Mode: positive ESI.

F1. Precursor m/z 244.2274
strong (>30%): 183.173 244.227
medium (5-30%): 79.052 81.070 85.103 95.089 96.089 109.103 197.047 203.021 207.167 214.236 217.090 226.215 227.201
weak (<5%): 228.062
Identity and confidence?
Ion formula C14H30NO2+; adduct and structure open. RT 3.8 min.

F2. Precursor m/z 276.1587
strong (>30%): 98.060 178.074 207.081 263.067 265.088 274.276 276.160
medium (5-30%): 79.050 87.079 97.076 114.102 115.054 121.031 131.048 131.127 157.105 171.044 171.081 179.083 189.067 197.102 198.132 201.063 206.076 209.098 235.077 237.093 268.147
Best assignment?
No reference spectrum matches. No formula scored well. Small ions: 115.054 C9H7+, 114.102 C5H12N3+, 98.060 C5H8NO+, 97.076 C5H9N2+. RT 3.7 min.

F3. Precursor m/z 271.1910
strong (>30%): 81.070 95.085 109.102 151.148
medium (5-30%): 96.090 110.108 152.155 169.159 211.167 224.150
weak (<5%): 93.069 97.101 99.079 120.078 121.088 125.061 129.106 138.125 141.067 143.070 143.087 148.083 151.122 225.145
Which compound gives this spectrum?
Ion C15H27O4+, likely [M+H]+ of C15H26O4; structure open. Estimated probability 0.86. RT 3.8 min.
Fragment ions: 81.070: C6H9+; 95.085: C7H11+; 109.102: C8H13+; 151.148: C11H19+; 169.159: C11H21O+

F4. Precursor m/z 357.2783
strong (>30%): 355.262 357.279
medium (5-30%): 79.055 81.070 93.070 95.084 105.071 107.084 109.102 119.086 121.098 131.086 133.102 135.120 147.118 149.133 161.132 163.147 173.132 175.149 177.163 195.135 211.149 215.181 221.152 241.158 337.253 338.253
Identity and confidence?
Ion formula C24H37O2+; adduct and structure open. RT 3.8 min.

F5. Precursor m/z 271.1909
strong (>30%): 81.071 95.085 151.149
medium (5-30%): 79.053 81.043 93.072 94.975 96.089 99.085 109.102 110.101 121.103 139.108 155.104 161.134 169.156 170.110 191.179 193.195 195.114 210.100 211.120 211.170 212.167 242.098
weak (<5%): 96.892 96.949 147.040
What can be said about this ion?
Ion C15H27O4+, likely [M+H]+ of C15H26O4; structure open. A better scan would help confirm this. Estimated probability 0.84. RT 3.8 min.
Fragment ions: 79.053: C6H7+; 81.071: C6H9+; 95.085: C7H11+; 109.102: C8H13+; 191.179: C14H23+ loss of CH4O4; 193.195: C14H25+ loss of CH2O4; 211.170: C13H23O2+ loss of C2H4O2

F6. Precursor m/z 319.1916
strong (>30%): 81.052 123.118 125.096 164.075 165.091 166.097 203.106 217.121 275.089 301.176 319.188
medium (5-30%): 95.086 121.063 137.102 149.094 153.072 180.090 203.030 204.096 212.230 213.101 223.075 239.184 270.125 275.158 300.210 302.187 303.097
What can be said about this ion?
Ion formula C19H27O4+; adduct and structure open. A better scan would help confirm this. Much of the strong signal is not assigned to this ion. RT 3.8 min.

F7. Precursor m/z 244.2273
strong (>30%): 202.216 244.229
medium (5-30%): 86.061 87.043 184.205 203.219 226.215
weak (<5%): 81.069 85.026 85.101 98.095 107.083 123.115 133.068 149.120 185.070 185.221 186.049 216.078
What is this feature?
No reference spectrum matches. Tentative formulas, best first: C14H30NO2+ 0.91. The first would be C14H29NO2 as [M+H]+. Assuming C14H30NO2+: peaks explained: 202.216 C12H28NO+, 184.205 C12H26N+, 87.043 C4H7O2+, 86.061 C4H8NO+, 85.101 C6H13+. Precursor loses C2H2O to 202.216, C2H4O2 to 184.205. RT 3.7 min.

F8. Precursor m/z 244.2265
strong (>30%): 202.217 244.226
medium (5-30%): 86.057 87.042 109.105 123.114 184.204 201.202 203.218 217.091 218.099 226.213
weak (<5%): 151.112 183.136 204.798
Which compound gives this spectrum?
Best ion formula, uncertain: C14H30NO2+. A better scan would help confirm this. Estimated probability 0.80. RT 3.8 min.
Fragment ions: 202.217: C12H28NO+ loss of C2H2O; 244.226: C14H30NO2+ precursor

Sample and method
Organism: Homo sapiens
MS platform: maXis
Extract: 90% ethanol
Method: RP C18 LC-MS/MS positive, maXis qTOF
Material: feces (swab extract)
Project: AMG 500 antibiotics 09222016
Tags: Fecal, American Gut, antibiotic
Repository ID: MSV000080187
